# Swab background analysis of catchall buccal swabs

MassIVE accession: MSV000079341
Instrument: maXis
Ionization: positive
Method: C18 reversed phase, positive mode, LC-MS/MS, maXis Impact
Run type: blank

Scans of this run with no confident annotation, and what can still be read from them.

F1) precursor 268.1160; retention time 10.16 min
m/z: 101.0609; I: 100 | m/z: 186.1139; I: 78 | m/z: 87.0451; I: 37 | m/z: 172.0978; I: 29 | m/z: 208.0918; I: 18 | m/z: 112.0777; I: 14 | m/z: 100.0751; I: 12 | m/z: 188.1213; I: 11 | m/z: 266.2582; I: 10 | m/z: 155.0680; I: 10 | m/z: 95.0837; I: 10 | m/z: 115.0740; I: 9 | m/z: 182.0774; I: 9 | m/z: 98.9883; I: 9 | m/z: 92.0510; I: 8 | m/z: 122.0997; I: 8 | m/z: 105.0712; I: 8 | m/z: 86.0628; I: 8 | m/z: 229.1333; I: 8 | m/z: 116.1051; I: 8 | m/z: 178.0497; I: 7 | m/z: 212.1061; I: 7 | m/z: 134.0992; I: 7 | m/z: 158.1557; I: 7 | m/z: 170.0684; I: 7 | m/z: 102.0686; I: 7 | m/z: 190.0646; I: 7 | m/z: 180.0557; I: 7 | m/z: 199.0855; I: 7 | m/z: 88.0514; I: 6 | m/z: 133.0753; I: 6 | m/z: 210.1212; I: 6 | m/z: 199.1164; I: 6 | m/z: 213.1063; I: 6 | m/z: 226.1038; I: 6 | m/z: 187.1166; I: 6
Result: By mass alone: 112.0777 C6H10NO+, 87.0451 C4H7O2+. Ranked ion formulas (unconfirmed): C13H18NO5+ 0.43. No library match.

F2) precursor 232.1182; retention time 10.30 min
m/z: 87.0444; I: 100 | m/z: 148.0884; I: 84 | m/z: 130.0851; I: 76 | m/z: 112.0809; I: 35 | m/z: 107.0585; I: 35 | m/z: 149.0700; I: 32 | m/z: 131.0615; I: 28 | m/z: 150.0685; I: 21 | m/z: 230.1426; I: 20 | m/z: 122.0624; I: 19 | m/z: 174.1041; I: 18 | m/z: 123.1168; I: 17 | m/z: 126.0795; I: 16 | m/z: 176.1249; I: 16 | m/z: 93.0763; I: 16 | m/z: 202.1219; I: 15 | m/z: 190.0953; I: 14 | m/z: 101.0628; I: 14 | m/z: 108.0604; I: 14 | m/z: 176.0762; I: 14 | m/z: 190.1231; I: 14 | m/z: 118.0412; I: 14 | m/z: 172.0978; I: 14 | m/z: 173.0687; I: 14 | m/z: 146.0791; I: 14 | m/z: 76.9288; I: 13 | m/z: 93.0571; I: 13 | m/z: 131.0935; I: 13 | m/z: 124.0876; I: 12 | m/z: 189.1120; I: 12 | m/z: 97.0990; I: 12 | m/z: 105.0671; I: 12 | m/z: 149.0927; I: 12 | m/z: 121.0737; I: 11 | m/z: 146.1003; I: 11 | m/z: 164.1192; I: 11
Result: Ion formula probably C10H18NO5+. A better scan would help confirm this.

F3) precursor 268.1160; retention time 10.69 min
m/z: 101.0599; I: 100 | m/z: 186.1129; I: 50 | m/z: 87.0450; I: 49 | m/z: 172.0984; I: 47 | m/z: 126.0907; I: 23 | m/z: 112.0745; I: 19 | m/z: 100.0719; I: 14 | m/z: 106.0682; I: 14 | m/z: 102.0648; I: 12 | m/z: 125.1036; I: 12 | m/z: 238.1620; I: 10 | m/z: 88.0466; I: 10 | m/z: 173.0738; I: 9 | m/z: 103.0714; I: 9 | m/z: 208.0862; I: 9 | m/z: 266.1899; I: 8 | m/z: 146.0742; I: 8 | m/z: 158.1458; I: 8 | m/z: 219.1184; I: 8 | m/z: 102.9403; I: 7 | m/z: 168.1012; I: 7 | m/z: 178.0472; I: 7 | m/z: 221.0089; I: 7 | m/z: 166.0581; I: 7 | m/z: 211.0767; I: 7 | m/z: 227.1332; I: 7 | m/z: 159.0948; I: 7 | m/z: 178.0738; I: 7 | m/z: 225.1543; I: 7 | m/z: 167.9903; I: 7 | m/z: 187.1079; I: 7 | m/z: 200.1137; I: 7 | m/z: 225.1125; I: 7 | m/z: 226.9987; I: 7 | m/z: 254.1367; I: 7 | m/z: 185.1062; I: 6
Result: By mass alone: 87.0450 C4H7O2+. Ranked ion formulas (unconfirmed): C13H18NO5+ 0.37. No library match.

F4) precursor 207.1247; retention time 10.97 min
m/z: 148.0884; I: 100 | m/z: 165.1135; I: 58; id: C8H13N4+ (C2H2O lost) | m/z: 124.0863; I: 51; id: C6H10N3+ (C4H5NO lost) | m/z: 150.0670; I: 45; id: C7H8N3O+ (C3H7N lost) | m/z: 166.0952; I: 23 | m/z: 125.0684; I: 15 | m/z: 149.0702; I: 14; id: C8H9N2O+ (C2H6N2 lost) | m/z: 149.0907; I: 13 | m/z: 96.0653; I: 11 | m/z: 107.0617; I: 11; id: C6H7N2+ | m/z: 108.0698; I: 11 | m/z: 106.0632; I: 11 | m/z: 111.0561; I: 11; id: C5H7N2O+ (C5H8N2 lost) | m/z: 138.0978; I: 11 | m/z: 178.0365; I: 10 | m/z: 163.0884; I: 10; id: C9H11N2O+ (CH4N2 lost) | m/z: 205.1369; I: 10 | m/z: 109.0702; I: 10 | m/z: 162.1061; I: 10 | m/z: 117.0690; I: 9 | m/z: 83.0579; I: 9 | m/z: 98.0688; I: 9 | m/z: 108.0409; I: 8 | m/z: 147.0837; I: 8 | m/z: 190.1113; I: 8 | m/z: 118.0541; I: 8 | m/z: 124.0252; I: 8 | m/z: 179.0585; I: 8 | m/z: 102.0646; I: 8; id: C3H8N3O+ | m/z: 121.0778; I: 8; id: C7H9N2+ (C3H6N2O lost) | m/z: 125.0869; I: 7 | m/z: 126.0862; I: 7 | m/z: 167.1232; I: 7 | m/z: 205.1711; I: 7 | m/z: 163.1197; I: 7 | m/z: 184.1040; I: 7
Result: Ion formula probably C10H15N4O+. This ion alone may not settle the call. Confidence 0.74.
